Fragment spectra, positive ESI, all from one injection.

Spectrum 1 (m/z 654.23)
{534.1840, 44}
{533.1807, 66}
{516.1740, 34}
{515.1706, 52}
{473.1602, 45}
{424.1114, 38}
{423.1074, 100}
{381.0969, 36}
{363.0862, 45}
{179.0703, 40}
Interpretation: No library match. No confident formula. It comes off at 6.1 min.

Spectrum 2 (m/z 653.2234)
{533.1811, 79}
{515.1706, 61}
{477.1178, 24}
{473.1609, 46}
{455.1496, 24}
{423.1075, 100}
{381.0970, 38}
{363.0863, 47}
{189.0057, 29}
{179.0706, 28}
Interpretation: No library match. No confident formula. It comes off at 6.1 min.

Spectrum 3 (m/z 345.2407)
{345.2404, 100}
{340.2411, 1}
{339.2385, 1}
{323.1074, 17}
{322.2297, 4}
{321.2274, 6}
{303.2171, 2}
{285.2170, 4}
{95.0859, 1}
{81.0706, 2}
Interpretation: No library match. No confident formula. By mass alone: 95.0859 C7H11+, 81.0706 C6H9+. It comes off at 6.1 min.

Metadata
Species: Euphorbiaceae
Instrument: Q-Exactive Plus
Preparation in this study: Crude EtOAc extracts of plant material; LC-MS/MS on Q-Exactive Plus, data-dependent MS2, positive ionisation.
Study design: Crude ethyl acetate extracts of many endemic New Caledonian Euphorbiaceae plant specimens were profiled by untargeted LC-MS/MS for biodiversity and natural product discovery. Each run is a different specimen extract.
Extract: ethyl acetate
Setting: New Caledonia
Material: plant crude extract
Method: Q-Exactive Plus, ddMS2, positive mode
Study: New Caledonian Euphorbiaceae part2
Accession: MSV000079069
